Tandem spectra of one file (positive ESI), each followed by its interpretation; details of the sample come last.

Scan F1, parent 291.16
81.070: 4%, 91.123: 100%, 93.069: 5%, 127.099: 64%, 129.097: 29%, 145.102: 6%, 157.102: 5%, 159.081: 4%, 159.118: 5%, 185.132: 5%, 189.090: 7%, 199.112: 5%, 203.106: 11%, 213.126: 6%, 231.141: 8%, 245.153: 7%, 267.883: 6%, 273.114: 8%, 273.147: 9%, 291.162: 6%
By mass alone: 157.102 C12H13+, 93.069 C7H9+. Observed at 0.5 min.

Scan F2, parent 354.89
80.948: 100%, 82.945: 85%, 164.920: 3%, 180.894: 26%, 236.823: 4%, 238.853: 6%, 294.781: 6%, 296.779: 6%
Likely inorganic or metal-containing ion. Observed at 0.6 min.

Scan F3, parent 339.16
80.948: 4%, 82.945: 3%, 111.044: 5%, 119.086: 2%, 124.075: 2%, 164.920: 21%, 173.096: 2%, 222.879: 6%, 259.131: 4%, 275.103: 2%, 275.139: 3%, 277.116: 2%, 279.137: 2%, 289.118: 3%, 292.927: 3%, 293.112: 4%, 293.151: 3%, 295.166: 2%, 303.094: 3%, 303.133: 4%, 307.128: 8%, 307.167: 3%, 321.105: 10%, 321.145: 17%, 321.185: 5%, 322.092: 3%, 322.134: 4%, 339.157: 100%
By mass alone: 124.075 C7H10NO+, 119.086 C9H11+, 111.044 C6H7O2+. Observed at 0.7 min.

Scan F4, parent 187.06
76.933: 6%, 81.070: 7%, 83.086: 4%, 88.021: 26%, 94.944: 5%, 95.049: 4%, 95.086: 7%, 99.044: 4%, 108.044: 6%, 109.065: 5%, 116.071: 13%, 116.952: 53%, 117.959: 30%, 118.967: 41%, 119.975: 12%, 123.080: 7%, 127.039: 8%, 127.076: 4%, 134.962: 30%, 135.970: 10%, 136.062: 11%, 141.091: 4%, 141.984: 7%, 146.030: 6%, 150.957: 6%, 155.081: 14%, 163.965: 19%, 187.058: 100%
By mass alone: 127.076 C7H11O2+, 127.039 C6H7O3+, 109.065 C7H9O+, 108.044 C6H6NO+, 99.044 C5H7O2+, 95.049 C6H7O+, 83.086 C6H11+, 81.070 C6H9+. Observed at 0.9 min.

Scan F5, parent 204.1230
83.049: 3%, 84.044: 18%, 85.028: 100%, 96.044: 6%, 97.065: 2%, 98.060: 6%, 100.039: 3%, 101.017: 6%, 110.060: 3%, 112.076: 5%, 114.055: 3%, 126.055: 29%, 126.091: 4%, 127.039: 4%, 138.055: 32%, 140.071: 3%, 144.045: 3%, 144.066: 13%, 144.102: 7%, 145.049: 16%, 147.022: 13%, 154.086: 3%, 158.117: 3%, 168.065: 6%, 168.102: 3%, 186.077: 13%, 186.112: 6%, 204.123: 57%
By mass alone: 144.102 C7H14NO2+, 144.066 C6H10NO3+, 112.076 C6H10NO+, 98.060 C5H8NO+, 85.028 C4H5O2+, 84.044 C4H6NO+. Often a marker: 84.044 (glutamate or glutamine fragment); isomers are possible. Observed at 0.9 min.

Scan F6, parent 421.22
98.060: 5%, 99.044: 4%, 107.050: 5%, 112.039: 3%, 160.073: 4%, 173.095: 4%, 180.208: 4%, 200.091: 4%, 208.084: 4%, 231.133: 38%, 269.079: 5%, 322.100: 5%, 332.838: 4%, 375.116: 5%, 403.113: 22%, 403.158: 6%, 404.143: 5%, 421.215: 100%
By mass alone: 112.039 C5H6NO2+, 99.044 C5H7O2+, 98.060 C5H8NO+. Observed at 1.1 min.

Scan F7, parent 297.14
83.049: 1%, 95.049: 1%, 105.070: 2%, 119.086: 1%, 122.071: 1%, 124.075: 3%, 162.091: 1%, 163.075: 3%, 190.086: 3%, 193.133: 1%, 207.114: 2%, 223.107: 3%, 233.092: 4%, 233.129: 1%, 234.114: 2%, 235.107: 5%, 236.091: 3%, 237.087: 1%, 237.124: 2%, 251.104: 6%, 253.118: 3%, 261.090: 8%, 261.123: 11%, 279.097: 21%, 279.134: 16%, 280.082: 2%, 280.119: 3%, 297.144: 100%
Probably not a sample metabolite as such: calcium adduct ion, CaC9H27N3O3S+. Observed at 1.3 min.

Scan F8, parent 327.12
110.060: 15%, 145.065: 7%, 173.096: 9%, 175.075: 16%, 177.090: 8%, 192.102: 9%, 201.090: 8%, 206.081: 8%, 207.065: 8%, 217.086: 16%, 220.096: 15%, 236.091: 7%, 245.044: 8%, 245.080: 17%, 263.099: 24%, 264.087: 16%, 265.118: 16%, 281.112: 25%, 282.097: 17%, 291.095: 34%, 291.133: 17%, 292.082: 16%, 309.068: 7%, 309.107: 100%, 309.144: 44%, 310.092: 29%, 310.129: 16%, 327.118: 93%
By mass alone: 110.060 C6H8NO+. Observed at 1.3 min.

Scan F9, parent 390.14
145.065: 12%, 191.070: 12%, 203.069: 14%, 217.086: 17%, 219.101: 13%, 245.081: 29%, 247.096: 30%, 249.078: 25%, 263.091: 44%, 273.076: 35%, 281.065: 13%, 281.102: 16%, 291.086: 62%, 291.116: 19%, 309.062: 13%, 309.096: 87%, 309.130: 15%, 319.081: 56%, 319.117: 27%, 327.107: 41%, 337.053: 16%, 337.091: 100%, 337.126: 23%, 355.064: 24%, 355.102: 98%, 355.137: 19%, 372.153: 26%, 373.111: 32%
No confident match or formula. Observed at 1.7 min.

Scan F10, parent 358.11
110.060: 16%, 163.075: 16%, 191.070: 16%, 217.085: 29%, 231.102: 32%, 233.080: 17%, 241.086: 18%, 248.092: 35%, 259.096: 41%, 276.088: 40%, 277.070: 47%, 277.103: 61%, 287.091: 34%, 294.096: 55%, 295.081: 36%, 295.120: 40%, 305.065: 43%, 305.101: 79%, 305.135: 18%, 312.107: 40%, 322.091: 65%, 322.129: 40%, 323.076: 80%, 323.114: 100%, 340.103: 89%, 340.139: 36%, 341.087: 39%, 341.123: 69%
By mass alone: 110.060 C6H8NO+. Observed at 1.9 min.

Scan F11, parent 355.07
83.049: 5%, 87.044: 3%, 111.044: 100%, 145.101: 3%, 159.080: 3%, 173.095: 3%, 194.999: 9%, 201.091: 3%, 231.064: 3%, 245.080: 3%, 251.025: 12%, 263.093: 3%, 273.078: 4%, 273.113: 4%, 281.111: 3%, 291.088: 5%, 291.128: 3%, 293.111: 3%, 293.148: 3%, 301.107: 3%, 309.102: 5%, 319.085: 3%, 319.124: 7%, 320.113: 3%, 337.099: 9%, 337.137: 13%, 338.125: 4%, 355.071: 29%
By mass alone: 111.044 C6H7O2+, 83.049 C5H7O+. Observed at 2.2 min.

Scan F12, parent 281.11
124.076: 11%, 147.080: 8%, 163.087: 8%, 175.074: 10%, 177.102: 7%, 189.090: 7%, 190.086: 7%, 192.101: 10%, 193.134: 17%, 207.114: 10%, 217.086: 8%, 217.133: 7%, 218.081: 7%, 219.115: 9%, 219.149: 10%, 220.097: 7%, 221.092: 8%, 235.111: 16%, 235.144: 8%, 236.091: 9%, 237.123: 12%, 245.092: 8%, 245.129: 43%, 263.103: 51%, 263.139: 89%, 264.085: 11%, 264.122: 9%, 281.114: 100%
By mass alone: 124.076 C7H10NO+. Observed at 2.3 min.

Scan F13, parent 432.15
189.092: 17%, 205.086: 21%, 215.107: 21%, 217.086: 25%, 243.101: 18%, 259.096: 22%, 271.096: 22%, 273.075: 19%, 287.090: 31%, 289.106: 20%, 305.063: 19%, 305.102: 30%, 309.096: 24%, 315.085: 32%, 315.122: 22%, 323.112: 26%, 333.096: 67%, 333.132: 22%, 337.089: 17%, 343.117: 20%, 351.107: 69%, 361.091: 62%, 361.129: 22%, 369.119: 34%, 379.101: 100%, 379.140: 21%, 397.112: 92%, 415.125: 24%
No annotation. Observed at 2.3 min.

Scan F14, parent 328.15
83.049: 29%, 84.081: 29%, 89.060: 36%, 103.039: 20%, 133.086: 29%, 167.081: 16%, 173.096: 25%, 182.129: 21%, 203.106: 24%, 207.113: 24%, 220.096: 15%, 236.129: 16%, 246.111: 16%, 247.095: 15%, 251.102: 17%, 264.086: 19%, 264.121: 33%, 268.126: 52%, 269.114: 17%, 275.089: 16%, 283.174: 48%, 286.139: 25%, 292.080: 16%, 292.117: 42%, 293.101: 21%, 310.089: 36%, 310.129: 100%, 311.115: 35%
By mass alone: 167.081 C8H11N2O2+, 103.039 C4H7O3+, 89.060 C4H9O2+, 84.081 C5H10N+, 83.049 C5H7O+. Often a marker: 89.060 (polyethylene glycol unit), 84.081 (lysine or pipecolate immonium); isomers are possible. Observed at 2.5 min.

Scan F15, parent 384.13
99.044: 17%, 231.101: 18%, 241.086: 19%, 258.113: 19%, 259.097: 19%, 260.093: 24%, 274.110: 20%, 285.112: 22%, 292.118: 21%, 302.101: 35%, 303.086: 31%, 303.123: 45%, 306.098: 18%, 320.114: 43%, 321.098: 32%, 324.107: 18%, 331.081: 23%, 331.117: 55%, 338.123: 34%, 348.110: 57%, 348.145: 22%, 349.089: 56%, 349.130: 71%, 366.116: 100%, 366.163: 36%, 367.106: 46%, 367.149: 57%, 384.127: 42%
By mass alone: 99.044 C5H7O2+. Observed at 2.6 min.

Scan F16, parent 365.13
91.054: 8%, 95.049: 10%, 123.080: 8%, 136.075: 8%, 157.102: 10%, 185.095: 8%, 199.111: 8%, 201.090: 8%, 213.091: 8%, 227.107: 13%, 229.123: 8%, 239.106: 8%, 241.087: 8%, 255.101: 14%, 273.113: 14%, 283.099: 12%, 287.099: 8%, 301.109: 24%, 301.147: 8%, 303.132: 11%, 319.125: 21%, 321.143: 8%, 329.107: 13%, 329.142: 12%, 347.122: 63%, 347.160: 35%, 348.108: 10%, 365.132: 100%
Likely metal adduct ion. Observed at 2.7 min.

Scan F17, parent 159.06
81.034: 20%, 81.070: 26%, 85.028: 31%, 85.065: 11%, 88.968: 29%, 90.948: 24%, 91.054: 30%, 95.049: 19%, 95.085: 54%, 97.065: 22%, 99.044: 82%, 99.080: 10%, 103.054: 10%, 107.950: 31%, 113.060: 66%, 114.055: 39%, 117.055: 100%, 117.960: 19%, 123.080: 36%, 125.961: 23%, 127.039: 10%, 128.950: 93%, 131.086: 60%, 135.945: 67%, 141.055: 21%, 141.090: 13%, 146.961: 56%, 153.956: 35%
By mass alone: 99.080 C6H11O+, 97.065 C6H9O+, 95.049 C6H7O+, 85.065 C5H9O+, 81.070 C6H9+, 81.034 C5H5O+. Observed at 2.7 min.

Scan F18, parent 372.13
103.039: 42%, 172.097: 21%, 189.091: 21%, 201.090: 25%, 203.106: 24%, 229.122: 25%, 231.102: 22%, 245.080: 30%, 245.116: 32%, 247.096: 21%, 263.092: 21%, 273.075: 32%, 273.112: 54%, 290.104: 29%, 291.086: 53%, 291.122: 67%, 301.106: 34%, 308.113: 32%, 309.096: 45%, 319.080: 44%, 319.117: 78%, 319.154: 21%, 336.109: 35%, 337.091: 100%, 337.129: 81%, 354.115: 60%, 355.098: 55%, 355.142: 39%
By mass alone: 172.097 C8H14NO3+, 103.039 C4H7O3+. Observed at 2.7 min.

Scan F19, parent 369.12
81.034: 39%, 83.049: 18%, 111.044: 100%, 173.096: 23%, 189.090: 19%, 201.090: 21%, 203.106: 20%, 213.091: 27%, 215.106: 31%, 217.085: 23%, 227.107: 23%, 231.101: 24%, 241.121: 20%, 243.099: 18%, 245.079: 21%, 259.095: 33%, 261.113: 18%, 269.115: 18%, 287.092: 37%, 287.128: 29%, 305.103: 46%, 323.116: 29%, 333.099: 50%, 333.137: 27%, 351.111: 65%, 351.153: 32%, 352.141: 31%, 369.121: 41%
By mass alone: 111.044 C6H7O2+, 83.049 C5H7O+, 81.034 C5H5O+. Observed at 2.9 min.
